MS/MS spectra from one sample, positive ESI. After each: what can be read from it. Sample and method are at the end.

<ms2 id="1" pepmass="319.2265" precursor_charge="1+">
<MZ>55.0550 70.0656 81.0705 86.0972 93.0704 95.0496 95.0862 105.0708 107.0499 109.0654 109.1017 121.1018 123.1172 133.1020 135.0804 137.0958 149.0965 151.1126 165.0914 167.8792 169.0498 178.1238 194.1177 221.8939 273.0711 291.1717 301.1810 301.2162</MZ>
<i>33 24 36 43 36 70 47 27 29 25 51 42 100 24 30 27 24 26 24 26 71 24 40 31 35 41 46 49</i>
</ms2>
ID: Precursor loses H2O to 301.2162. By mass alone: 151.1126 C10H15O+, 149.0965 C10H13O+, 133.1020 C10H13+, 123.1172 C9H15+, 121.1018 C9H13+, 109.1017 C8H13+, 109.0654 C7H9O+, 107.0499 C7H7O+, 105.0708 C8H9+, 95.0862 C7H11+, 95.0496 C6H7O+, 93.0704 C7H9+, 86.0972 C5H12N+, 81.0705 C6H9+, 70.0656 C4H8N+, 55.0550 C4H7+. Often a marker: 86.0972 (leucine or isoleucine immonium), 70.0656 (proline immonium); isomers are possible. Eluted at 11.6 min.

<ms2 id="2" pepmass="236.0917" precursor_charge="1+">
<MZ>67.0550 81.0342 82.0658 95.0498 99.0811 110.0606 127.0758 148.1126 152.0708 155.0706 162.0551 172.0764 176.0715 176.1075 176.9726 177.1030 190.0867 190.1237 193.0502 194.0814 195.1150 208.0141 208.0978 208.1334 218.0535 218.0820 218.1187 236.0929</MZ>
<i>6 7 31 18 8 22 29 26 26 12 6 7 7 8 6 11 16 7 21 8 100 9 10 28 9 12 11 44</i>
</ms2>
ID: Best ion formula, uncertain: C12H14NO4+. Eluted at 11.6 min.
Fragment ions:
  236.0929 = precursor
  218.0820 = C12H12NO3+ loss of H2O
  208.0978 = C11H14NO3+ loss of CO
  194.0814 = C10H12NO3+ loss of C2H2O
  193.0502 = C10H9O4+ loss of C2H5N
  190.0867 = C11H12NO2+ loss of CH2O2
  176.0715 = C10H10NO2+ loss of C2H4O2
  172.0764 = C11H10NO+ loss of CH2O2 + H2O
  162.0551 = C9H8NO2+ loss of C3H6O2
  155.0706 = C8H11O3+ loss of C4H3NO
  152.0708 = C8H10NO2+ loss of C4H4O2
  148.1126 = C10H14N+ loss of C2O4
  127.0758 = C7H11O2+ loss of C5H3NO2
  110.0606 = C6H8NO+ loss of C6H6O3
  99.0811 = C6H11O+ loss of C6H3NO3
  95.0498 = C6H7O+ loss of C6H7NO3
  82.0658 = C5H8N+ loss of C7H6O4
  81.0342 = C5H5O+ loss of C7H9NO3
  67.0550 = C5H7+ loss of C7H7NO4

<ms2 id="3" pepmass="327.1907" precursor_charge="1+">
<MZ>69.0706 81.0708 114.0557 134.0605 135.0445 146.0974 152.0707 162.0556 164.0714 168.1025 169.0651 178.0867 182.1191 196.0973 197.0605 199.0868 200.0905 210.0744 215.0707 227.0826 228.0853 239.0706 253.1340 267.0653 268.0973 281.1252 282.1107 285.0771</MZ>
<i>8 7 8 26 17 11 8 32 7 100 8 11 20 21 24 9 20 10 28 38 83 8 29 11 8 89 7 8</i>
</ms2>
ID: Best ion formula, uncertain: C16H27N2O5+. This scan alone may not settle the call. Eluted at 11.6 min.

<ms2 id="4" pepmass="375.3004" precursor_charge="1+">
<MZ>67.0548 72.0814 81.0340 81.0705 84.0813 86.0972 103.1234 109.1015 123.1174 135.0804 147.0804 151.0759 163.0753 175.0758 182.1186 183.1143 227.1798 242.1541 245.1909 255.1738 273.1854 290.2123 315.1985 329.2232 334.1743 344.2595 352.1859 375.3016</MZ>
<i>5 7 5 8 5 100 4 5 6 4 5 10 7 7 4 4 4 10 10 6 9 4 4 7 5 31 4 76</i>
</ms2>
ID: Precursor loses CH5N to 344.2595. Tentative formulas, best first: C23H39N2O2+, score 0.63. The first would be C23H38N2O2 as [M+H]+. Under C23H39N2O2+: assigned ions: 344.2595 C22H34NO2+, 273.1854 C18H25O2+, 245.1909 C17H25O+, 227.1798 C17H23+, 175.0758 C11H11O2+, 163.0753 C10H11O2+, 151.0759 C9H11O2+, 147.0804 C10H11O+, 135.0804 C9H11O+, 123.1174 C9H15+, 109.1015 C8H13+, 86.0972 C5H12N+, 84.0813 C5H10N+, 81.0705 C6H9+, 81.0340 C5H5O+, 72.0814 C4H10N+, 67.0548 C5H7+. Eluted at 11.6 min.

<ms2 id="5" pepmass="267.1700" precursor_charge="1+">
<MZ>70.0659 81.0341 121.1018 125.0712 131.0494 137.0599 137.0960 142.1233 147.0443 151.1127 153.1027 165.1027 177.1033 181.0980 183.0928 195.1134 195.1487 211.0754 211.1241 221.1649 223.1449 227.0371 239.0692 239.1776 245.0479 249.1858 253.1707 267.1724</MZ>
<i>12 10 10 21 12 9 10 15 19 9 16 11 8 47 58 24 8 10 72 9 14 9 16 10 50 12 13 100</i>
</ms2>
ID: Best ion formula, uncertain: C14H23N2O3+. Eluted at 11.6 min.
Fragment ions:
  267.1724 = precursor
  223.1449 = C12H19N2O2+ loss of C2H4O
  221.1649 = C13H21N2O+ loss of CH2O2
  195.1134 = C10H15N2O2+ loss of C4H8O
  183.0928 = C12H11N2+ loss of C2H12O3
  181.0980 = C9H13N2O2+ loss of C5H10O
  177.1033 = C10H13N2O+ loss of C4H10O2
  165.1027 = C9H13N2O+ loss of C5H10O2
  153.1027 = C8H13N2O+ loss of C6H10O2
  151.1127 = C10H15O+ loss of C4H8N2O2
  142.1233 = C8H16NO+ loss of C6H7NO2
  137.0960 = C9H13O+ loss of C5H10N2O2
  137.0599 = C8H9O2+ loss of C6H14N2O
  131.0494 = C9H7O+ loss of C5H16N2O2
  125.0712 = C6H9N2O+ loss of C8H14O2
  121.1018 = C9H13+ loss of C5H10N2O3
  81.0341 = C5H5O+ loss of C9H18N2O2
  70.0659 = C4H8N+ loss of C10H15NO3

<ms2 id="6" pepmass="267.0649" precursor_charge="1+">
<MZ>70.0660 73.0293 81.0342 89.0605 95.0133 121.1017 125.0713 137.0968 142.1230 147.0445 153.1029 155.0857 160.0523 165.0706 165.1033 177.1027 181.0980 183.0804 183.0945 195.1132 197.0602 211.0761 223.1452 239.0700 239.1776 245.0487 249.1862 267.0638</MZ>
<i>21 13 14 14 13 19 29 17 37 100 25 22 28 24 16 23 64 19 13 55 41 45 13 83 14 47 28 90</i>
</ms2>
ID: By mass alone: 155.0857 C12H11+, 125.0713 C6H9N2O+, 95.0133 C5H3O2+, 89.0605 C4H9O2+, 81.0342 C5H5O+, 73.0293 C3H5O2+, 70.0660 C4H8N+. Often a marker: 70.0660 (proline immonium); isomers are possible. Eluted at 11.6 min.

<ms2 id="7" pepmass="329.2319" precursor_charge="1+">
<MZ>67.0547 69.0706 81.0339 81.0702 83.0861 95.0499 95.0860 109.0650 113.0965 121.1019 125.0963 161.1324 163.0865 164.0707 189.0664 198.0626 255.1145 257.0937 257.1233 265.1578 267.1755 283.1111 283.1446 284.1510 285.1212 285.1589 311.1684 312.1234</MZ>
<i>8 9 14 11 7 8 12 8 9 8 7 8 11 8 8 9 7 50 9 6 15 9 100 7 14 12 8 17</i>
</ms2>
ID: Best ion formula, uncertain: C18H33O5+. This scan alone may not settle the call. Much of the strong signal is not assigned to this ion. Eluted at 11.6 min.

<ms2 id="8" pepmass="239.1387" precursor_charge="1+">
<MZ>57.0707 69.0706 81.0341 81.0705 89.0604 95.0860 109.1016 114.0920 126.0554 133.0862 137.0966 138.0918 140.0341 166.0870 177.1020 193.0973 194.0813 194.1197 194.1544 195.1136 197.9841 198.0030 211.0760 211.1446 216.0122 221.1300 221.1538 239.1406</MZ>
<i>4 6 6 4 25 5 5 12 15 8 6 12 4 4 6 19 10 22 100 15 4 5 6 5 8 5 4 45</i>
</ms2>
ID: Best ion formula, uncertain: C12H19N2O3+. Eluted at 11.6 min.

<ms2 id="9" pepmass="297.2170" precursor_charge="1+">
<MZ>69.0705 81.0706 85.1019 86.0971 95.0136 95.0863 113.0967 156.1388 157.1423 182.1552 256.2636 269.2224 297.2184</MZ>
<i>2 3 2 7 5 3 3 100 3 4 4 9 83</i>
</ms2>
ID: Best ion formula, uncertain: C16H29N2O3+. This spectrum alone may not be enough to confirm it. Eluted at 11.6 min.
Fragment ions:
  297.2184 = precursor
  156.1388 = C9H18NO+ loss of C7H11NO2
  95.0136 = C5H3O2+
  86.0971 = C5H12N+

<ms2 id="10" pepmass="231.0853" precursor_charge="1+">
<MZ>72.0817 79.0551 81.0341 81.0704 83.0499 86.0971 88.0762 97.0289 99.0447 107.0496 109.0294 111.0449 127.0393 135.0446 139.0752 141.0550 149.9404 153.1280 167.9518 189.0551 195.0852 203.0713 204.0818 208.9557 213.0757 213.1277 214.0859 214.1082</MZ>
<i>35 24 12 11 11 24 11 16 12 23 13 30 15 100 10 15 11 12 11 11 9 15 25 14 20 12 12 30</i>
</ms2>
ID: Precursor loses H2O to 213.0757, C5H8O4 to 99.0447. By mass alone: 141.0550 C7H9O3+, 127.0393 C6H7O3+, 111.0449 C6H7O2+, 109.0294 C6H5O2+, 107.0496 C7H7O+, 99.0447 C5H7O2+, 97.0289 C5H5O2+, 88.0762 C4H10NO+, 83.0499 C5H7O+, 81.0704 C6H9+, 81.0341 C5H5O+, 79.0551 C6H7+, 72.0817 C4H10N+. Eluted at 11.6 min.

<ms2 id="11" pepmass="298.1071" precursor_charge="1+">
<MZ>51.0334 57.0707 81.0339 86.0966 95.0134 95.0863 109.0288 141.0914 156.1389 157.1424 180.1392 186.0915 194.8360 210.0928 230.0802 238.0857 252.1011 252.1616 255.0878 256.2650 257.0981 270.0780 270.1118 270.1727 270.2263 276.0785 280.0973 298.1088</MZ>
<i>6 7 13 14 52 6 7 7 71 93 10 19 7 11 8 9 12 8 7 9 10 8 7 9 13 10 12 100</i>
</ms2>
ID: Best ion formula, uncertain: C17H16NO4+. Eluted at 11.6 min.

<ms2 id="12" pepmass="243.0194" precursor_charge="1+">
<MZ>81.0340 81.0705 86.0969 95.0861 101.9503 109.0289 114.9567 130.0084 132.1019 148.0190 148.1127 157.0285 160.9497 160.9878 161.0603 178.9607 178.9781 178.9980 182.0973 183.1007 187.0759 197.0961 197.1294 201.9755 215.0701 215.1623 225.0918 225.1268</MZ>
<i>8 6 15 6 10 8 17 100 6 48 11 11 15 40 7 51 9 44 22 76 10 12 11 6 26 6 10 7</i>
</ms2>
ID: Unassigned. Eluted at 11.6 min.

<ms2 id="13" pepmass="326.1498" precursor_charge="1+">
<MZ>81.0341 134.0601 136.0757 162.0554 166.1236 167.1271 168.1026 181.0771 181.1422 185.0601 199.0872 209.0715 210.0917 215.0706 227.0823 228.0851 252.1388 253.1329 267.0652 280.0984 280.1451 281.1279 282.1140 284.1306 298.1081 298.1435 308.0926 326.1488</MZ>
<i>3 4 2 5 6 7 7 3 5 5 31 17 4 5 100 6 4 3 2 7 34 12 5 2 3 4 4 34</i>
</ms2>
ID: Tentatively Cc1nc(C(=O)NC(C(=O)O)C(C)C)cc2c1[nH]c1ccccc12 (C18H19N3O3, [M+H]+). Eluted at 11.6 min.
Fragment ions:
  326.1488 = precursor
  282.1140 = C17H16NO3+ loss of CH4N2
  280.1451 = C17H18N3O+ loss of CH2O2
  280.0984 = C17H14NO3+ loss of CH6N2
  227.0823 = C13H11N2O2+ loss of C5H9NO
  215.0706 = C13H11O3+ loss of C5H9N3
  209.0715 = C13H9N2O+ loss of C5H11NO2
  199.0872 = C12H11N2O+ loss of C6H9NO2
  185.0601 = C12H9O2+ loss of C6H11N3O
  168.1026 = C9H14NO2+ loss of C9H6N2O
  166.1236 = C10H16NO+ loss of C8H4N2O2
  162.0554 = C9H8NO2+ loss of C9H12N2O
Possible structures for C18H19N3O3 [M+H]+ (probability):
  Cc1nc(C(=O)NC(C(=O)O)C(C)C)cc2c1[nH]c1ccccc12 (56%)
  none of these (44%)

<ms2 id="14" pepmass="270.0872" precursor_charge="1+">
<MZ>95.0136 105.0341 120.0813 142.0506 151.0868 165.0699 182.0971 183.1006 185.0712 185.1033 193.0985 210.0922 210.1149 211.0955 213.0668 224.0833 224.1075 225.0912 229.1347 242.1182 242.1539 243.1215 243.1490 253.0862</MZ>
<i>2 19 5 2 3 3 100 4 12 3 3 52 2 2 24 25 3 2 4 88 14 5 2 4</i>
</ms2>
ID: C14H12N3O3+; most likely C14H11N3O3 as [M+H]+. No structure assigned. Likely class: Carboxylic acids and derivatives. Eluted at 11.6 min.
Fragment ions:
  224.0833 = C13H10N3O+ loss of CH2O2
  213.0668 = C12H9N2O2+ loss of C2H3NO
  185.0712 = C11H9N2O+ loss of C3H3NO2
  182.0971 = C13H12N+ loss of CN2O3
  105.0341 = C7H5O+ loss of C7H7N3O2
Possible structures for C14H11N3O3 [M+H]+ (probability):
  O=C(O)CNC(=O)c1cc2c(cn1)[nH]c1ccccc12 (in silico) (9%)
  O=C(O)CNC(=O)c1nccc2c1[nH]c1ccccc12 (in silico) (3%)
  none of these (88%)

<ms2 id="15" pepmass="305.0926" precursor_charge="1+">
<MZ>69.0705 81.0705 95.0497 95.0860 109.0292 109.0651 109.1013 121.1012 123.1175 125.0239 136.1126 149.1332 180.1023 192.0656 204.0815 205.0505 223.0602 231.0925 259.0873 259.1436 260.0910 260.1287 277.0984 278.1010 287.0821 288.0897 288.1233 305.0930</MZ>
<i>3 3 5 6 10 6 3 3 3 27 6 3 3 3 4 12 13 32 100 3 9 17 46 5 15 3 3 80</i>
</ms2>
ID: Best ion formula, uncertain: C18H13N2O3+. Eluted at 11.6 min.
Fragment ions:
  305.0930 = precursor
  287.0821 = C18H11N2O2+ loss of H2O
  277.0984 = C17H13N2O2+ loss of CO
  259.0873 = C17H11N2O+ loss of CH2O2
  231.0925 = C16H11N2+ loss of C2H2O3
  204.0815 = C15H10N+ loss of C3H3NO3
  125.0239 = C6H5O3+ loss of C12H8N2
  109.0292 = C6H5O2+ loss of C12H8N2O
  95.0497 = C6H7O+

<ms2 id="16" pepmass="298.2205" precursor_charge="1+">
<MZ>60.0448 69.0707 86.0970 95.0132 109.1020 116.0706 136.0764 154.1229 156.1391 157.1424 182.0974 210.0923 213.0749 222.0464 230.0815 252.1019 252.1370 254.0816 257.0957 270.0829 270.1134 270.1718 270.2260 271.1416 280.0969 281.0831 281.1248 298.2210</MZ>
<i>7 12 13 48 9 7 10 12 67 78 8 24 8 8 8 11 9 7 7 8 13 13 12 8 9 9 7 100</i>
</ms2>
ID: Precursor loses CO to 270.2260. By mass alone: 156.1391 C9H18NO+, 109.1020 C8H13+, 95.0132 C5H3O2+, 86.0970 C5H12N+, 69.0707 C5H9+, 60.0448 C2H6NO+. Often a marker: 86.0970 (leucine or isoleucine immonium); isomers are possible. Eluted at 11.6 min.

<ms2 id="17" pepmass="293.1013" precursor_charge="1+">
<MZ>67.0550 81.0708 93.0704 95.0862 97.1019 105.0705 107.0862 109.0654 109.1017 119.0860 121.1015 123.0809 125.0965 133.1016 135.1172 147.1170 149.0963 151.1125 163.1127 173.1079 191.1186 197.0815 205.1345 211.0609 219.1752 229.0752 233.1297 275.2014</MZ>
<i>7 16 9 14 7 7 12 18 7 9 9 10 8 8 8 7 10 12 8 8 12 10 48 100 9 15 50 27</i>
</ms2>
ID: By mass alone: 173.1079 C11H13N2+, 163.1127 C11H15O+, 151.1125 C10H15O+, 147.1170 C11H15+, 135.1172 C10H15+, 133.1016 C10H13+, 125.0965 C8H13O+, 123.0809 C8H11O+, 121.1015 C9H13+, 119.0860 C9H11+, 109.1017 C8H13+, 109.0654 C7H9O+, 107.0862 C8H11+, 105.0705 C8H9+, 97.1019 C7H13+, 95.0862 C7H11+, 93.0704 C7H9+, 81.0708 C6H9+, 67.0550 C5H7+. Eluted at 11.6 min.

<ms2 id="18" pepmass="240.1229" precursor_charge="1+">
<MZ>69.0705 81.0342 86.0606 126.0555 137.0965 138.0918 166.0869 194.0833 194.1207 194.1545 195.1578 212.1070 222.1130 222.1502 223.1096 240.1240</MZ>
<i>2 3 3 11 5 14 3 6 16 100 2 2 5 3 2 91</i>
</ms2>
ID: Best ion formula, uncertain: C12H18NO4+. Eluted at 11.6 min.

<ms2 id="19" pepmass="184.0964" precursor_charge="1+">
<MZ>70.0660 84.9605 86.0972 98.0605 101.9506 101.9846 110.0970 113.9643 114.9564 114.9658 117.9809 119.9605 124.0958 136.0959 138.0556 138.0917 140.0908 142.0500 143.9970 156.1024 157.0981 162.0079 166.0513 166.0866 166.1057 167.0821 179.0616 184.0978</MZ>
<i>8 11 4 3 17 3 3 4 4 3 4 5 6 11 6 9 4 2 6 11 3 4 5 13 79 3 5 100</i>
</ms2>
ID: Best ion formula, uncertain: C9H14NO3+. This scan alone may not settle the call. Eluted at 11.6 min.

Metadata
Source given for the study: cereal vinegar sediment (food)
MS platform: Q Exactive HF-X
Run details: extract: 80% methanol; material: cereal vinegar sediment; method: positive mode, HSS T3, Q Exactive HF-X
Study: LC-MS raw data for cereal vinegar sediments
Tags: cereal vinegar sediment, LC-MS
Accession: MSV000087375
